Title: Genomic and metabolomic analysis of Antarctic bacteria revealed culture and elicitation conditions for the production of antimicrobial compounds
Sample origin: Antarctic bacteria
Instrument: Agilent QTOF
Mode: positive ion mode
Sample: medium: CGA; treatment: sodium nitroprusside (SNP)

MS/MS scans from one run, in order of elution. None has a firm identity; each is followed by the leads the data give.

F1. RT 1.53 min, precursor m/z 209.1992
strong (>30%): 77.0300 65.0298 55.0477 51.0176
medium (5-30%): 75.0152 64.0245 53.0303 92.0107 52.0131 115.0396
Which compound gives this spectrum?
Ion formula C13H25N2+; adduct and structure open. A better scan would help confirm this. Some main peaks are unassigned, so the spectrum may be mixed.

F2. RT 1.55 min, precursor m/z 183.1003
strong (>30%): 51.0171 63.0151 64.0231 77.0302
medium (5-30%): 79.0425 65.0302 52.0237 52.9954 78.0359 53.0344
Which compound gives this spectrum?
Ion formula C10H15O3+; adduct and structure open. A better scan would help confirm this. Some main peaks are unassigned, so the spectrum may be mixed.

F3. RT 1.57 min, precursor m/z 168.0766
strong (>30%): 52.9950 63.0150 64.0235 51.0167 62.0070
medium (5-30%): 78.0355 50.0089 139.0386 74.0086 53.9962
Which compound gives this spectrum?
Best ion formula, uncertain: C7H10N3O2+. A better scan would help confirm this. Some main peaks are unassigned, so the spectrum may be mixed.

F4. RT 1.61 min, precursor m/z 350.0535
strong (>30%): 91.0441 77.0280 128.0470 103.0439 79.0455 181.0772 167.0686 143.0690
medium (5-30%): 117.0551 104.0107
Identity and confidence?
Formula candidates: C12H16NO9S+ 0.09.

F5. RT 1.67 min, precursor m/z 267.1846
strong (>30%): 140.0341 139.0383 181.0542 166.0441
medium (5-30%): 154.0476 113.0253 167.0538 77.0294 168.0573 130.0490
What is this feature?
Best ion formula, uncertain: C18H23N2+. A better scan would help confirm this. Some main peaks are unassigned, so the spectrum may be mixed.

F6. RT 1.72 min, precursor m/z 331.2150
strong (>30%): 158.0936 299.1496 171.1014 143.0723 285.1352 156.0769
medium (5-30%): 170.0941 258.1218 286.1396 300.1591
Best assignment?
Best ion formula, uncertain: C23H27N2+. A better scan would help confirm this. Some main peaks are unassigned, so the spectrum may be mixed.

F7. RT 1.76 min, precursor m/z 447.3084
strong (>30%): 91.0536 [C7H7+] 105.0680 [C8H9+] 143.0839 [C11H11+] 55.0543 [C4H7+] 95.0831 119.0852 [C9H11+] 55.0162 [C3H3O+] 81.0694 [C6H9+] 145.1003 [C11H13+] 77.0363
Identity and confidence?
C27H43O5+; most likely C27H42O5 as [M+H]+. No structure assigned. Class: Steroids and steroid derivatives. Confidence 0.85.

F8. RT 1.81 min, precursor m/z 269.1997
strong (>30%): 80.0490 [C5H6N+] 107.0597 [C6H7N2+]
medium (5-30%): 93.0571 66.0450 77.0389 [C6H5+ phenyl] 166.0609 167.0672 53.0383 [C4H5+] 81.0521 108.0658
What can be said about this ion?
Likely 6PPD, CC(C)CC(C)Nc1ccc(Nc2ccccc2)cc1 (C18H24N2, [M+H]+). Class: Organonitrogen compounds. Confidence 0.88.
Chance of each structure for C18H24N2 [M+H]+: 6PPD, CC(C)CC(C)Nc1ccc(Nc2ccccc2)cc1 0.88 | 4-N-hexan-2-yl-1-N-phenylbenzene-1,4-diamine, CCCCC(C)Nc1ccc(Nc2ccccc2)cc1 0.04 | something else 0.08
